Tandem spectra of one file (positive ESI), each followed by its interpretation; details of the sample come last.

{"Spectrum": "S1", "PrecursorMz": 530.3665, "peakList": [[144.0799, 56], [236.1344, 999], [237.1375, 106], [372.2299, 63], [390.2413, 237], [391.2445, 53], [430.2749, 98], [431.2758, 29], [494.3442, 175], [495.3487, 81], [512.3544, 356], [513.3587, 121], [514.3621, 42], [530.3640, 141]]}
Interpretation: Losses from the precursor: H2O to 512.3544, 2 H2O to 494.3442. Small ions: 144.0799 C10H10N+. tR 4.1 min.

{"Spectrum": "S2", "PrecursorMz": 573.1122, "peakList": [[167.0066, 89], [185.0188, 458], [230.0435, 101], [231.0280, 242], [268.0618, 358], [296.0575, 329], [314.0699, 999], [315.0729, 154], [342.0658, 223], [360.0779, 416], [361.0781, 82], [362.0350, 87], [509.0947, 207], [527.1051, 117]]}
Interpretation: Losses from the precursor: CH2O2 to 527.1051, CH2O2 + H2O to 509.0947. tR 2.2 min.

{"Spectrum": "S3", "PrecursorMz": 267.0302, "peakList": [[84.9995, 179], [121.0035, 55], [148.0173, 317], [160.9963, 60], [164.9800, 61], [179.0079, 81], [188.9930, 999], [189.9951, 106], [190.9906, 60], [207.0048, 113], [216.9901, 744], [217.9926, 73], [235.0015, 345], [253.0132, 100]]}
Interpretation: Likely metal adduct ion. tR 2.3 min.

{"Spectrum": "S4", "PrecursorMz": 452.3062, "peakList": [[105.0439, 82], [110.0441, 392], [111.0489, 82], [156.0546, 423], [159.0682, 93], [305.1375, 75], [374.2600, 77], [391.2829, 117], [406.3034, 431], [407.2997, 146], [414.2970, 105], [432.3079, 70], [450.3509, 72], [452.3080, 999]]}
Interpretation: Small ions: 105.0439 C6H5N2+. tR 3.7 min.

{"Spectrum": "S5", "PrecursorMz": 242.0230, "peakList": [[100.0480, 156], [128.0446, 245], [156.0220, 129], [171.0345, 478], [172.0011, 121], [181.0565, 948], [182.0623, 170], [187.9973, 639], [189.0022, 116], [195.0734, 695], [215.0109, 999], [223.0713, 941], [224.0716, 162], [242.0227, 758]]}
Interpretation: Losses from the precursor: HCN to 215.0109, C3H2O3 to 156.0220. tR 2.7 min.

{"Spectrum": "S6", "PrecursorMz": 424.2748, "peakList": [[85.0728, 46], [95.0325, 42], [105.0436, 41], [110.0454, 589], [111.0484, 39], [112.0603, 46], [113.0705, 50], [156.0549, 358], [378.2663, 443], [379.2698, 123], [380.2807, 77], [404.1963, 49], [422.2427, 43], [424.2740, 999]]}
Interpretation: Small ions: 156.0549 C9H6N3+, 113.0705 C5H9N2O+. tR 3.4 min.

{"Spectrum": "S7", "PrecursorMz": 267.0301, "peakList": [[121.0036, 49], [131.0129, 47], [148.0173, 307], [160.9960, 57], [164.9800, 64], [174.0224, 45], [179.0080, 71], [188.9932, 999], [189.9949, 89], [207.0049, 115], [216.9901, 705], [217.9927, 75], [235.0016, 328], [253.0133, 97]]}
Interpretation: Likely metal adduct ion. tR 2.2 min.

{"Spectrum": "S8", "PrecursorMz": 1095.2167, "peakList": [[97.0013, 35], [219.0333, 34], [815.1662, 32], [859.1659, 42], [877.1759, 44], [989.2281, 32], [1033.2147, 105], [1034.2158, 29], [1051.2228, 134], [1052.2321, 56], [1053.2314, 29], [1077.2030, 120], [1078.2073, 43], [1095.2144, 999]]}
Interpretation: Losses from the precursor: H2O to 1077.2030, CO2 to 1051.2228. tR 2.9 min.

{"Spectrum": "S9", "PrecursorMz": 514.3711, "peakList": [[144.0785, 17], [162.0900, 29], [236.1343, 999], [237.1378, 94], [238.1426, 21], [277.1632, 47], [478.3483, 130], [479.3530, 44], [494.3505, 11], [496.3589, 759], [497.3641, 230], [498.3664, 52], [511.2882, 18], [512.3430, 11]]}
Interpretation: Losses from the precursor: H2O to 496.3589, 2 H2O to 478.3483. tR 4.3 min.

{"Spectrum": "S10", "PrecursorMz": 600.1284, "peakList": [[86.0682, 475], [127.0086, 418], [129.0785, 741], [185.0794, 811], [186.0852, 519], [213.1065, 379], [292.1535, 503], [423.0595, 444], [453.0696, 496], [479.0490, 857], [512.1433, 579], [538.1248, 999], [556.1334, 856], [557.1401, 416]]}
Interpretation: No annotation. tR 2.7 min.

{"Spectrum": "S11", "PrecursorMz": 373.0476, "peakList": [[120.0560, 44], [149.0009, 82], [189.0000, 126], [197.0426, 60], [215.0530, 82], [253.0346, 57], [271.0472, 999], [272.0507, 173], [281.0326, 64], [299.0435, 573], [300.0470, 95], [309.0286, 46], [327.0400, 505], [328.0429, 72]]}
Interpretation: Losses from the precursor: CH2O2 to 327.0400. Formula candidates: C12H13N4O8S+ (93% of fragment height). tR 2.8 min.

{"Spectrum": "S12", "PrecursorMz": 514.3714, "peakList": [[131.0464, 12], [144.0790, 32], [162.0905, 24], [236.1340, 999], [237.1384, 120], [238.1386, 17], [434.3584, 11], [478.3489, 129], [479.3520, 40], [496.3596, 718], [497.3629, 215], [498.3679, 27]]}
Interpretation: Losses from the precursor: H2O to 496.3596, 2 H2O to 478.3489. tR 4.3 min.

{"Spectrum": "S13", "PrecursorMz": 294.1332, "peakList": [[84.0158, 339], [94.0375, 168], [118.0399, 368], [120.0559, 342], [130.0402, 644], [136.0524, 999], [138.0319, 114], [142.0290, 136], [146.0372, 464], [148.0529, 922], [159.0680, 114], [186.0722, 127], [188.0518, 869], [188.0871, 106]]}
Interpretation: Small ions: 118.0399 C6H4N3+. tR 1.6 min.

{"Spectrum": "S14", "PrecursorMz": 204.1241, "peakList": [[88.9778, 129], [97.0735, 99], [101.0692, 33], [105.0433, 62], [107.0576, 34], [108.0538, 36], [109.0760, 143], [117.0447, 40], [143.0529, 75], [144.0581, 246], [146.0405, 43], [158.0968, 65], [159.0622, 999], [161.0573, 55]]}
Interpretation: Small ions: 109.0760 C6H9N2+. tR 3.1 min.

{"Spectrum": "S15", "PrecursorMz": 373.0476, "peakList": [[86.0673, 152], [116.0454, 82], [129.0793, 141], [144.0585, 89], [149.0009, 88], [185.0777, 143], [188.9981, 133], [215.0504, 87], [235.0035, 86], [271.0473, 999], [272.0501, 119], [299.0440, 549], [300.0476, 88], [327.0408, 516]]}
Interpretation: Losses from the precursor: CH2O2 to 327.0408. Formula candidates: C12H13N4O8S+ (81% of fragment height). tR 2.9 min.

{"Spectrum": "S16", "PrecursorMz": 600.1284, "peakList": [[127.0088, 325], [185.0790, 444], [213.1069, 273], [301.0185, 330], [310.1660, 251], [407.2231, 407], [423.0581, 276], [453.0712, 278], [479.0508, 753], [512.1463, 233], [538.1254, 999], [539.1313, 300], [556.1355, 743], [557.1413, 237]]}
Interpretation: Losses from the precursor: CO2 to 556.1355. Formula candidates: C20H31N3O14PS+ (87% of fragment height). tR 2.3 min.

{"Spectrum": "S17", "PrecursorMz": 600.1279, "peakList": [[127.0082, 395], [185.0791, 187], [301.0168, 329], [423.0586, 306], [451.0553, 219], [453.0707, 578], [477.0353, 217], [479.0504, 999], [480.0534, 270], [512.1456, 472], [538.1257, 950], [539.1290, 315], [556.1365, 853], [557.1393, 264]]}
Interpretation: Losses from the precursor: CO2 to 556.1365. Formula candidates: C20H31N3O14PS+ (96% of fragment height). tR 2.4 min.

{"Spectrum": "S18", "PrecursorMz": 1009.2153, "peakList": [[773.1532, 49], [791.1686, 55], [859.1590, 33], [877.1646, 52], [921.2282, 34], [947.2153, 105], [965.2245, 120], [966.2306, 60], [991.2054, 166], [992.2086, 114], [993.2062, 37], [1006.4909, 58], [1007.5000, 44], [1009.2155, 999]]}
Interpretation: Losses from the precursor: H2O to 991.2054, CO2 to 965.2245. tR 2.8 min.

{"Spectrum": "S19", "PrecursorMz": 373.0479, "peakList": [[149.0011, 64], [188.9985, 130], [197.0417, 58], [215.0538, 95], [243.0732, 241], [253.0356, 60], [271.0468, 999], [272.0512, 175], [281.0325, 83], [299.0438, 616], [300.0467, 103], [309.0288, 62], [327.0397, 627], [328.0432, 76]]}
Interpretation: Formula candidates: C15H14N2NaO6S+ (84% of fragment height). tR 2.6 min.

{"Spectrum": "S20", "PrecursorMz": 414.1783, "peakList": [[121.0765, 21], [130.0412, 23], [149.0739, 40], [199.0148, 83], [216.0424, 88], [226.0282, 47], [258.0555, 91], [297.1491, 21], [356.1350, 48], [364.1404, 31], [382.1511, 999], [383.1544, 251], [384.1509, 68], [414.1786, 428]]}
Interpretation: Losses from the precursor: CH4O to 382.1511. tR 3.6 min.

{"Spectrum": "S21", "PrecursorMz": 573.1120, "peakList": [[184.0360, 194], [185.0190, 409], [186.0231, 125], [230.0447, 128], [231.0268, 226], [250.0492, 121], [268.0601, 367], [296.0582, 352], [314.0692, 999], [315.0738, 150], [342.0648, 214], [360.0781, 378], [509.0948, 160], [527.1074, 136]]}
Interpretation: Losses from the precursor: CH2O2 to 527.1074, CH2O2 + H2O to 509.0948. Formula candidates: C22H26N2O14P+ (97% of fragment height). tR 2.2 min.

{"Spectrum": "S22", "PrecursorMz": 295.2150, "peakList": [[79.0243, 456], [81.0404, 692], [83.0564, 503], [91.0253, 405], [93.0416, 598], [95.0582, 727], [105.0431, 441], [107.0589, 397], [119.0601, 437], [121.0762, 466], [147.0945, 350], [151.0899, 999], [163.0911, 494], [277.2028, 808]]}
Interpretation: Losses from the precursor: H2O to 277.2028. Small ions: 121.0762 C7H9N2+, 119.0601 C7H7N2+. tR 4.2 min.

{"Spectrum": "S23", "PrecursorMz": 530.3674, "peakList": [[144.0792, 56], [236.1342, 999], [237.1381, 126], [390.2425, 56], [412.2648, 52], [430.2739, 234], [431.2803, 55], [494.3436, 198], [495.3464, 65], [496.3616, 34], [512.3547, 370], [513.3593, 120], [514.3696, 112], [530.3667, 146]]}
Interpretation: Losses from the precursor: H2O to 512.3547, 2 H2O to 494.3436. tR 4.0 min.

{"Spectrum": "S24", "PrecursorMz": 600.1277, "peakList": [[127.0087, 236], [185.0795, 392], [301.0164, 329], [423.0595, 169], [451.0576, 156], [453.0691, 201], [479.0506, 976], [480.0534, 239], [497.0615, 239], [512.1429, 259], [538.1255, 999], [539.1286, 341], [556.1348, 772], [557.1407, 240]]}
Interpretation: Losses from the precursor: CO2 to 556.1348. Formula candidates: C20H31N3O14PS+ (92% of fragment height). tR 1.7 min.

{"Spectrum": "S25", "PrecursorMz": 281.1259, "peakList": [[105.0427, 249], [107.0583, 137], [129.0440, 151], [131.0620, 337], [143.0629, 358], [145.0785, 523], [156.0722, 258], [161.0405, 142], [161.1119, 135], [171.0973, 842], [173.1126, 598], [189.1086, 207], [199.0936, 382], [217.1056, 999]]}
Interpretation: Small ions: 129.0440 C8H5N2+. tR 3.0 min.

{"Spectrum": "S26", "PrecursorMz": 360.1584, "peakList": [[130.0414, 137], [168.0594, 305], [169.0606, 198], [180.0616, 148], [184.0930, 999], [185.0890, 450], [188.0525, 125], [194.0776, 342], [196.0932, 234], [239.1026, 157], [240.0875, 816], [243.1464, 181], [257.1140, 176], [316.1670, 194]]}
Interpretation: Losses from the precursor: CO2 to 316.1670. Small ions: 169.0606 C7H9N2O3+. tR 2.0 min.

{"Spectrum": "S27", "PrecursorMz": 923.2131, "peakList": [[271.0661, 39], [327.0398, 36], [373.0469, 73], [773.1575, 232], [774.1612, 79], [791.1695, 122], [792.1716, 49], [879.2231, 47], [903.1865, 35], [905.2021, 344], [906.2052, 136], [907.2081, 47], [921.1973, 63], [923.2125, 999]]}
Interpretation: Losses from the precursor: H2O to 905.2021, CO2 to 879.2231, C5H8O4 to 791.1695. tR 2.6 min.

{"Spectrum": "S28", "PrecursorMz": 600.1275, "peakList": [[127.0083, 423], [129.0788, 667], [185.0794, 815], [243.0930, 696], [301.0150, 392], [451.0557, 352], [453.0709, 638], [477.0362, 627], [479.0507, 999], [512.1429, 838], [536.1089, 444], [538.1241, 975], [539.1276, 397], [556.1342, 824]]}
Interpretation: Losses from the precursor: CO2 to 556.1342, CH2O2 + H2O to 536.1089. tR 2.5 min.

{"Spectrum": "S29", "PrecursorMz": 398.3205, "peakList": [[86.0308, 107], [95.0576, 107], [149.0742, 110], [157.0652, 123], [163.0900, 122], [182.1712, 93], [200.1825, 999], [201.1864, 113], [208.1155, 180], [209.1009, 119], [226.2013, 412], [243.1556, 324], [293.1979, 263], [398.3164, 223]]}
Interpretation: Unknown. tR 4.0 min.

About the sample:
Sample origin: Xerocomus spadiceus
Mass spectrometer: impact HD
This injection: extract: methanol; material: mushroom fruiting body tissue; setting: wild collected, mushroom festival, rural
Dataset: Mount Pisgah Mushrooms 2019 Samples
Tags: Mushrooms, Mount Pisgah
